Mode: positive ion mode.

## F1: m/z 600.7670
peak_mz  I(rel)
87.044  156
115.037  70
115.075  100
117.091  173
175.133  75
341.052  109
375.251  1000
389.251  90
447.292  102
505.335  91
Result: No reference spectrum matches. Formula: undetermined. By mass alone: 117.091 C6H13O2+, 115.075 C6H11O2+, 87.044 C4H7O2+. RT = 13.6 min

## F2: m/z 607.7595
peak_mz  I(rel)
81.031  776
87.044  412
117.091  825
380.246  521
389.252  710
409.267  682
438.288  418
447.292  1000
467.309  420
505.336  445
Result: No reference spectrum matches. Formula: undetermined. By mass alone: 117.091 C6H13O2+, 87.044 C4H7O2+. RT = 13.7 min

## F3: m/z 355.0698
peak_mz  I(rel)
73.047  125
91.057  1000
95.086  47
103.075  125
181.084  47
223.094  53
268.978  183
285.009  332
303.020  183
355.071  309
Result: Likely siloxane background ion. RT = 13.9 min

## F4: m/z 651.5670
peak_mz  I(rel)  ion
70.065  688  C4H8N+
83.086  39
115.087  1000  C5H11N2O+
116.071  130  C5H10NO2+
333.290  50  C21H37N2O+
351.301  235  C21H39N2O2+
352.285  44  C21H38NO3+
369.311  160  C21H41N2O3+
395.326  45
651.568  302  C39H75N2O5+ precursor
Result: Tentatively CCCCCCCCC=CCCCCCCCCCCCC(=O)OC(CCCCC)CCCCCC(=O)NC(CCCN)C(=O)O or a related isomer (C39H74N2O5, [M+H]+). Class: Carboxylic acids and derivatives. RT = 13.9 min

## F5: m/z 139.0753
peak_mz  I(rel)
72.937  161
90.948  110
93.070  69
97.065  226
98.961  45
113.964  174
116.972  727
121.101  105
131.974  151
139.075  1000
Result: Ion formula C8H11O2+; adduct and structure open. Much of the strong signal is not assigned to this ion. RT = 14.0 min

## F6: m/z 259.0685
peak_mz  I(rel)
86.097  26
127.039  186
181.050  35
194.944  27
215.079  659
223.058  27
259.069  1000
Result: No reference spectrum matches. Formula: undetermined. Neutral losses: CO2 to 215.079. By mass alone: 127.039 C6H7O3+. RT = 15.7 min

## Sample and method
Acquired on: Q Exactive
Sample: method: Scherzo column, positive ESI, Q Exactive; run type: blank
Dataset: Tomato Endophyte Positive Mode
Tags: Tomato, Endophyte
